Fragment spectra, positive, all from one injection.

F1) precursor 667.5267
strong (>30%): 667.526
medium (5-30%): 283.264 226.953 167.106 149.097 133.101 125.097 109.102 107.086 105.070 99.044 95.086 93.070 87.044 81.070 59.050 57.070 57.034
Low-mass fragments fit 125.097 C8H13O+, 109.102 C8H13+, 107.086 C8H11+, 105.070 C8H9+, 95.086 C7H11+, 93.070 C7H9+, 87.044 C4H7O2+, 81.070 C6H9+, 59.050 C3H7O+, 57.070 C4H9+, 57.034 C3H5O+. Candidate ion formulas, none certain: C38H71N2O7+ (91% of fragment height). It comes off at 407 s.

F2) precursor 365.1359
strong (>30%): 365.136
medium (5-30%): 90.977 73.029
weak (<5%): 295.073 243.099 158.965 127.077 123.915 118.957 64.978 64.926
The ion is C20H22NaO5+. This ion alone may not settle the call. It comes off at 408 s.

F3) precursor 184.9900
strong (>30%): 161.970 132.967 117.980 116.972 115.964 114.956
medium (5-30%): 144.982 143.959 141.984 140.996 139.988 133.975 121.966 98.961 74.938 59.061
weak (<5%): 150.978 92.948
Reads as inorganic or metal-containing ion. It comes off at 410 s.

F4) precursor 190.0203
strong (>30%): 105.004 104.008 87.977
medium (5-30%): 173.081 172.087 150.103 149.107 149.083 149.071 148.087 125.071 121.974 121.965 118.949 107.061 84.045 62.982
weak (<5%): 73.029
Unassigned. It comes off at 411 s.

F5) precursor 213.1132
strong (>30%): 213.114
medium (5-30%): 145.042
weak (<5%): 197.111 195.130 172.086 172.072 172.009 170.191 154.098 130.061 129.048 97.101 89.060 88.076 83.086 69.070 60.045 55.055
Ion formula probably C12H13N4+. This ion alone may not settle the call. It comes off at 414 s.

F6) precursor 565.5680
strong (>30%): 310.309 [C20H40NO+] 282.279 [C18H36NO+]
medium (5-30%): 565.568 [C36H73N2O2+ precursor] 328.340 327.337 [C20H43N2O+] 311.313 309.326 [C20H41N2+] 299.305 [C18H39N2O+] 283.282 281.295 [C18H37N2+] 226.952 158.965 90.977
weak (<5%): 300.310 61.077
[M+H]+ of C36H72N2O2; probably N-[2-(hexadecanoylamino)ethyl]octadecanamide, CCCCCCCCCCCCCCCCCC(=O)NCCNC(=O)CCCCCCCCCCCCCCC or a near isomer. Class: Fatty Acyls. It comes off at 418 s.
Structure candidates for C36H72N2O2 [M+H]+, most likely first: N-[2-(hexadecanoylamino)ethyl]octadecanamide, CCCCCCCCCCCCCCCCCC(=O)NCCNC(=O)CCCCCCCCCCCCCCC (73%) | something else (27%)

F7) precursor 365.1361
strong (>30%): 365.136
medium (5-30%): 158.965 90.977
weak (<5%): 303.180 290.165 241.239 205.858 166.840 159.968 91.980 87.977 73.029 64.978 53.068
Ion formula probably C20H22NaO5+. This ion alone may not settle the call. It comes off at 419 s.

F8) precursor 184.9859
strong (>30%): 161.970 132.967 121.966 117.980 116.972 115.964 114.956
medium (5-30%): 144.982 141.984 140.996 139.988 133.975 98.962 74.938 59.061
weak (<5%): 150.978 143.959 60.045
Reads as inorganic or metal-containing ion. It comes off at 421 s.

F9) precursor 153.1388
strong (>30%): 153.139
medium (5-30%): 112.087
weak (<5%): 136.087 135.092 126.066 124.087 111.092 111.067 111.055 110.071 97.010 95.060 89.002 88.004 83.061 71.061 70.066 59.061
Ion formula probably C9H17N2+. This scan alone may not settle the call. It comes off at 427 s.

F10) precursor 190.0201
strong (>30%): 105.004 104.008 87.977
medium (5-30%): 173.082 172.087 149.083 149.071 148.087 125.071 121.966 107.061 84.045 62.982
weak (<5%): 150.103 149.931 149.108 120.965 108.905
Not annotated. It comes off at 428 s.

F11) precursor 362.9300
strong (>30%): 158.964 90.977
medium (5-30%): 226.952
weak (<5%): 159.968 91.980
Likely salt cluster ion: C2H9O10SNa6+. It comes off at 429 s.

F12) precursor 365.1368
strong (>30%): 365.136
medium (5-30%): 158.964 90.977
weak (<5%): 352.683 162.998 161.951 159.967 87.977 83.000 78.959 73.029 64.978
Ion formula probably C20H22NaO5+. This ion alone may not settle the call. It comes off at 430 s.

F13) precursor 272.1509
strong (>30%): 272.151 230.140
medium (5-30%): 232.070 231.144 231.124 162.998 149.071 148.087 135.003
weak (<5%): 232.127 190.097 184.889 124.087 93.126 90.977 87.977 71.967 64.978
Precursor loses C2H2O to 230.140. It comes off at 430 s.

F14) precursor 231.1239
strong (>30%): 231.124 [C12H15N4O+ precursor] 150.066 [C7H8N3O+ (loss of C5H7N)] 149.071 [C8H9N2O+ (loss of C4H6N2)]
medium (5-30%): 190.097 [C10H12N3O+ (loss of C2H3N)] 189.114 [C10H13N4+ (loss of C2H2O)] 165.963 162.998 148.087 [C8H10N3+ (loss of C4H5NO)] 107.061 [C6H7N2+] 105.004 104.008 90.977 87.977 83.061 [C4H7N2+]
weak (<5%): 167.962 124.087 121.973 118.949
Ion formula probably C12H15N4O+. This spectrum alone may not be enough to confirm it. It comes off at 431 s.

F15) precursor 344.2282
strong (>30%): 327.202 [C14H31O8+ (loss of NH3)] 163.076 [C10H11O2+] 133.086 105.034 [C7H5O+] 89.060 [C4H9O2+]
medium (5-30%): 177.113 [C8H17O4+] 164.079 107.967 90.977
weak (<5%): 328.206 134.089 106.037 87.977 87.044 64.914
[M+NH4]+ of C14H30O8, probably heptaethylene glycol, OCCOCCOCCOCCOCCOCCOCCO. Class: Organooxygen compounds. It comes off at 431 s.
Structure candidates for C14H30O8 [M+NH4]+, most likely first: heptaethylene glycol, OCCOCCOCCOCCOCCOCCOCCO (88%) | something else (12%)

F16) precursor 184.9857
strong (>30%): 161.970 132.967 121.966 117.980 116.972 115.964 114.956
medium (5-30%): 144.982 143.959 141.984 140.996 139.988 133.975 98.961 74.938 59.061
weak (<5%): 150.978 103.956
Reads as inorganic or metal-containing ion. It comes off at 432 s.

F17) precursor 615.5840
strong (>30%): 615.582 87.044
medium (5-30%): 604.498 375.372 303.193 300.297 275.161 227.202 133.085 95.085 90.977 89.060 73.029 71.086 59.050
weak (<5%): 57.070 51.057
Reads as inorganic or metal-containing ion. This scan alone may not settle the call. It comes off at 437 s.

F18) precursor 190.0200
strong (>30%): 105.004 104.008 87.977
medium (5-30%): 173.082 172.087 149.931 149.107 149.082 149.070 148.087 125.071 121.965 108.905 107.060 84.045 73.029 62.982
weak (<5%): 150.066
Not annotated. It comes off at 439 s.

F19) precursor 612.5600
strong (>30%): 307.263 [C20H35O2+]
medium (5-30%): 308.266 109.101 [C8H13+] 95.086 [C7H11+] 85.101 [C6H13+] 81.070 [C6H9+] 71.086 [C5H11+] 69.070 [C5H9+] 67.055 [C5H7+] 59.050 [C3H7O+] 57.070 [C4H9+]
weak (<5%): 297.279 282.281 133.087 123.117 89.060 83.086 55.055
Likely formula C37H70O5 ([M+NH4]+, ion C37H74NO5+). It comes off at 444 s.

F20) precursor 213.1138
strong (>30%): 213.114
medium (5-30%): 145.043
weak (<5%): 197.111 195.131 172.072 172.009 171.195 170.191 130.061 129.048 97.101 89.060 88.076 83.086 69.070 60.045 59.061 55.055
Ion formula probably C12H13N4+. This ion alone may not settle the call. It comes off at 445 s.

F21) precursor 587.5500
strong (>30%): 587.549 [C36H72N2NaO2+ precursor] 281.248 [C18H33O2+]
medium (5-30%): 308.293 306.279 282.251
weak (<5%): 404.024 354.818 333.750 309.280 [C20H37O2+] 287.145 232.797 163.000 57.071 [C4H9+]
Tentatively N-[2-(hexadecanoylamino)ethyl]octadecanamide, CCCCCCCCCCCCCCCCCC(=O)NCCNC(=O)CCCCCCCCCCCCCCC or a related isomer (C36H72N2O2, [M+Na]+). This ion alone may not settle the call. It comes off at 446 s.

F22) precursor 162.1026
strong (>30%): 162.103 [C9H12N3+ precursor]
medium (5-30%): 122.071 [C6H8N3+ (loss of C3H4)] 105.034
weak (<5%): 147.079 146.071 [C8H8N3+ (loss of CH4)] 145.076 [C9H9N2+ (loss of NH3)] 140.082 139.026 136.087 [C7H10N3+ (loss of C2H2)] 135.092 [C8H11N2+ (loss of HCN)] 134.071 [C7H8N3+ (loss of C2H4)] 123.079 [C6H9N3+•] 122.097 [C8H12N+ (loss of CN2)] 122.084 [C7H10N2+•] 121.076 [C7H9N2+ (loss of C2H3N)] 121.016 94.065 [C6H8N+ (loss of C3H4N2)] 90.977
Likely formula C9H11N3 ([M+H]+, ion C9H12N3+). It comes off at 447 s.

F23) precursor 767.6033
strong (>30%): 767.603 [C44H84N2O6P+ precursor] 184.074 [C5H15NO4P+]
medium (5-30%): 171.801 110.963 81.070 [C6H9+] 65.039 [C5H5+] 59.061 [C2H7N2+] 59.050 [C3H7O+]
Ion formula probably C44H84N2O6P+. It comes off at 449 s.

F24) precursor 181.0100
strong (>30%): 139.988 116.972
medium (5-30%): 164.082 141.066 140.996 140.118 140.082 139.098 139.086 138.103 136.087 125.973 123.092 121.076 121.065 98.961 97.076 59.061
Unknown. It comes off at 450 s.

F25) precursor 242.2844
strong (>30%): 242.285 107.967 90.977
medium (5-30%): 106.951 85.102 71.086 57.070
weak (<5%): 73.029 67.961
The ion is C16H36N+. It comes off at 450 s.

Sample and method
Sample origin: Homo sapiens
Acquired on: Q Exactive
This injection: method: C18 reverse phase, positive ESI, Q Exactive; time: day 6; material: feces; extract: ethanol-water (9:1)
Keywords: SEED, untargeted metabolomics, fecal
